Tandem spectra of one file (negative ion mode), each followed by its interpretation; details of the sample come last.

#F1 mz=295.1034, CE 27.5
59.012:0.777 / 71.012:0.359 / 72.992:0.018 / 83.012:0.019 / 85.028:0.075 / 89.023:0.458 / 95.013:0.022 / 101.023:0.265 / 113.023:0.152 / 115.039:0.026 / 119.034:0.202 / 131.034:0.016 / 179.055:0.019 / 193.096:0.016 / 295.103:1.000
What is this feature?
Best ion formula, uncertain: C11H19O9-. This spectrum alone may not be enough to confirm it.

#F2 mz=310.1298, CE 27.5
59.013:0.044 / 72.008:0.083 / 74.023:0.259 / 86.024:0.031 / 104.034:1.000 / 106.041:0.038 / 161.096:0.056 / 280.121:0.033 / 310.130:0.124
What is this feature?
Ion C15H20NO6-, likely [M-H]- of C15H21NO6; structure open.

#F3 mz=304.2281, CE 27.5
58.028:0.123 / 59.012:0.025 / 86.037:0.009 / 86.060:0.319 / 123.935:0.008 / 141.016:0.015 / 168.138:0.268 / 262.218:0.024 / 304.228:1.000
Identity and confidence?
Ion C19H30NO2-, likely [M-H]- of C19H31NO2; structure open.

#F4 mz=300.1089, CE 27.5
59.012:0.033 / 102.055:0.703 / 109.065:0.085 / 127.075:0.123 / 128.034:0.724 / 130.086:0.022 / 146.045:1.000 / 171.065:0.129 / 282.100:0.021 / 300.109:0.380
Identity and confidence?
Ion C13H18NO7-, likely [M-H]- of C13H19NO7; structure open.

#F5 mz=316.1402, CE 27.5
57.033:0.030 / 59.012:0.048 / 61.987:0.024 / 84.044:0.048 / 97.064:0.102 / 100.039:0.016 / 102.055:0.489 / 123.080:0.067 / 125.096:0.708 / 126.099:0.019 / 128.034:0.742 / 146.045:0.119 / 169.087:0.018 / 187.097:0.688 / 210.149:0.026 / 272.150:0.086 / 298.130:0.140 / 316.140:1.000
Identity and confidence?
Best ion formula, uncertain: C14H22NO7-.

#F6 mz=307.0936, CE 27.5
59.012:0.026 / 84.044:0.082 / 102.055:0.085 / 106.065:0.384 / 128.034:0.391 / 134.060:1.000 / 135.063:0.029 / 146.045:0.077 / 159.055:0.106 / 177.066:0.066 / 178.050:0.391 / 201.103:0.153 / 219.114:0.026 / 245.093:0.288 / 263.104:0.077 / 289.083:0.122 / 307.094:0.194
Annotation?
Composition C14H15N2O6-; not identified further.

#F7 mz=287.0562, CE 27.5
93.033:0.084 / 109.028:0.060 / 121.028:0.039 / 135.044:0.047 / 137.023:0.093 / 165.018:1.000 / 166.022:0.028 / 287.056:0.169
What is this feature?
Ion C15H11O6-, likely [M-H]- of C15H12O6; structure open.

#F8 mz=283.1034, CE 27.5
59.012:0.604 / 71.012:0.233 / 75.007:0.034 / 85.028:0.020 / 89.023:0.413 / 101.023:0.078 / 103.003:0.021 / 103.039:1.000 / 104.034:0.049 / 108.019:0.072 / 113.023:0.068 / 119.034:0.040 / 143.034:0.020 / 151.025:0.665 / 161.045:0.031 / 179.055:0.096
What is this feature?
Ion C10H19O9-, likely [M-H]- of C10H20O9; structure open.

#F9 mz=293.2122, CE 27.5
59.012:0.022 / 111.080:0.006 / 113.095:0.006 / 179.144:0.013 [C12H19O-] / 195.138:0.145 / 196.146:0.029 / 205.123:0.020 [C13H17O2- (C5H12O lost)] / 211.132:0.007 / 220.146:0.015 [C14H20O2-•] / 221.154:0.024 [C14H21O2- (C4H8O lost)] / 223.134:0.109 [C13H19O3- (C5H10 lost)] / 224.139:0.011 / 228.137:0.014 / 236.105:0.014 / 256.132:0.050 / 265.217:0.010 [C17H29O2- (CO lost)] / 275.202:0.095 [C18H27O2- (H2O lost)] / 293.212:1.000 [precursor]
What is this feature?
Best ion formula, uncertain: C18H29O3-. This spectrum alone may not be enough to confirm it. Confidence 0.66.

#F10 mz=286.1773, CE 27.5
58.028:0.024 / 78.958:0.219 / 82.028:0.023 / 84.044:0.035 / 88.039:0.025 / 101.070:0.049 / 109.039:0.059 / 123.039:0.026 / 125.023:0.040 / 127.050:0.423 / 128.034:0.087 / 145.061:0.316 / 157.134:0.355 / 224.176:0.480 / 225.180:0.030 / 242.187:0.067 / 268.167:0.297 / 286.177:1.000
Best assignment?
Ion C13H24N3O4-, likely [M-H]- of C13H25N3O4; structure open.

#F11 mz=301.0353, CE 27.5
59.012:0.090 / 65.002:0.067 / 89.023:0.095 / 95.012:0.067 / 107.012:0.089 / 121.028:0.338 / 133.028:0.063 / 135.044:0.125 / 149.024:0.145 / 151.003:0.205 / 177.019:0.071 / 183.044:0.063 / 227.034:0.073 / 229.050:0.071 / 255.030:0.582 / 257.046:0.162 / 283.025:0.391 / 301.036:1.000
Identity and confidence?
Composition C15H9O7-; not identified further.

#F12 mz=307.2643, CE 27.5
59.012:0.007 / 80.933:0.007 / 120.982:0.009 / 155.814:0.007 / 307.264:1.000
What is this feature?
Best ion formula, uncertain: C20H35O2-.

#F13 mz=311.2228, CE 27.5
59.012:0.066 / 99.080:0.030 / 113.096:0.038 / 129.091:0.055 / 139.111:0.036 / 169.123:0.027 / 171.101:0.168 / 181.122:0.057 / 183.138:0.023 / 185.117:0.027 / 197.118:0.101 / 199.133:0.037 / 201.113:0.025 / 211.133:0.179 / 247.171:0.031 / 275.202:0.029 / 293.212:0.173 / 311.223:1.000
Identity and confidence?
Best ion formula, uncertain: C18H31O4-. This spectrum alone may not be enough to confirm it.

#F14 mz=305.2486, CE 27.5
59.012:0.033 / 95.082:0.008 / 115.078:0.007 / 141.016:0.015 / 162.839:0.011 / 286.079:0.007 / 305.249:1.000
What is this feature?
Ion C20H33O2-, likely [M-H]- of C20H34O2; structure open.

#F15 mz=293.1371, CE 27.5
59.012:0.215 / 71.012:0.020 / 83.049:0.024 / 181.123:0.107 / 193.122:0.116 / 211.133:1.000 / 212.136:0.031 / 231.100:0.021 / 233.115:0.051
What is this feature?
No annotation.

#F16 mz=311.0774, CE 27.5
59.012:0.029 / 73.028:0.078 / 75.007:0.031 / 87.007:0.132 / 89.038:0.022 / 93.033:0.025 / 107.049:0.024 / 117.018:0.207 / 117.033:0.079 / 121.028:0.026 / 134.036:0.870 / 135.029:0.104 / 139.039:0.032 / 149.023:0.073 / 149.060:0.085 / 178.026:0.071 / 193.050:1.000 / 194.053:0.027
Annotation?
Best ion formula, uncertain: C14H15O8-. This spectrum alone may not be enough to confirm it.

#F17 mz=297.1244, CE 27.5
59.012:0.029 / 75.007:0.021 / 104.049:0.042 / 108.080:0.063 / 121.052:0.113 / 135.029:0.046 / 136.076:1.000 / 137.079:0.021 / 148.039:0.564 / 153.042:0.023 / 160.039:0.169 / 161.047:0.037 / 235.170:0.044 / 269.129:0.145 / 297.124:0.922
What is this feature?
Best ion formula, uncertain: C17H17N2O3-.

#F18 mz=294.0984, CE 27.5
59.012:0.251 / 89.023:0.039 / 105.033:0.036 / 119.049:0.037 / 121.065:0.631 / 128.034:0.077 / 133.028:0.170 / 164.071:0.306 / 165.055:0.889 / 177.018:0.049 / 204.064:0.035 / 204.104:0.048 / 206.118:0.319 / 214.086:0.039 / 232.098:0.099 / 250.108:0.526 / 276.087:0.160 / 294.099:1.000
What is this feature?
Ion C14H16NO6-, likely [M-H]- of C14H17NO6; structure open.

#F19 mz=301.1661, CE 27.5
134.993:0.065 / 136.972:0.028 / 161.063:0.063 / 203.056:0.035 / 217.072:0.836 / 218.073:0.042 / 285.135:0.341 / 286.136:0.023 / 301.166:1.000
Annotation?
Tentative formulas, best first: C15H25O6-, score 0.50.

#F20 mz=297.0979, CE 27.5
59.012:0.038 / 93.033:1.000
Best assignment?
Ion C14H17O7-, likely [M-H]- of C14H18O7; structure open.

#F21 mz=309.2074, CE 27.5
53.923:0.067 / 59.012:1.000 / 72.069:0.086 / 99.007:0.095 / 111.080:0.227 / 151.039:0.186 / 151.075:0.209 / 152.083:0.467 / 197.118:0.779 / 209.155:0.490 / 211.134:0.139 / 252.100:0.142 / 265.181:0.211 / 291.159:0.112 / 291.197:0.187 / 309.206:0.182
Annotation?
Best ion formula, uncertain: C18H29O4-. This spectrum alone may not be enough to confirm it.

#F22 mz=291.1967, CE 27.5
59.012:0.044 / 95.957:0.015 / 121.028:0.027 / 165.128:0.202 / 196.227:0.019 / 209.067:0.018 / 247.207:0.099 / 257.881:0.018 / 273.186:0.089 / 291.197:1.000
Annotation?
Best ion formula, uncertain: C18H27O3-. This spectrum alone may not be enough to confirm it.

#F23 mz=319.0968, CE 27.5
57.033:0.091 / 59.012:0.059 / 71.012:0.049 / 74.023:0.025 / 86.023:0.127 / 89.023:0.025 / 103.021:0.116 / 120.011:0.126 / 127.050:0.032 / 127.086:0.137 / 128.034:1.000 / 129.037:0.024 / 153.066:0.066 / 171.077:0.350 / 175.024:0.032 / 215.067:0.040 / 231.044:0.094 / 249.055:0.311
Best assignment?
Ion C12H19N2O6S-, likely [M-H]- of C12H20N2O6S; structure open.

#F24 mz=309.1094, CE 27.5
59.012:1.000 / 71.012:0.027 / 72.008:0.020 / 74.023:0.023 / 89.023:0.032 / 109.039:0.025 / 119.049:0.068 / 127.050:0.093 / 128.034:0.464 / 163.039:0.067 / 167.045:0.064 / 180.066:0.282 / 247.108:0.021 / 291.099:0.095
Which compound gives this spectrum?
Composition C14H17N2O6-; not identified further.

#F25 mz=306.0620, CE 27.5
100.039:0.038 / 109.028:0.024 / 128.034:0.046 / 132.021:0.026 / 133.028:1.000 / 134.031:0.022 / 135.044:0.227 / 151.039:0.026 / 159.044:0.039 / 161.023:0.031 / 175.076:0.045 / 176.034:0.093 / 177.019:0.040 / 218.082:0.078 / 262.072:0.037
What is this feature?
Best ion formula, uncertain: C14H12NO7-.

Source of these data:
Organism listed for the study: Physcomitrium patens
Instrument: Q Exactive
Title: Reference metabolome of Physcomitrium patens, several tissues, redundant spectra removed
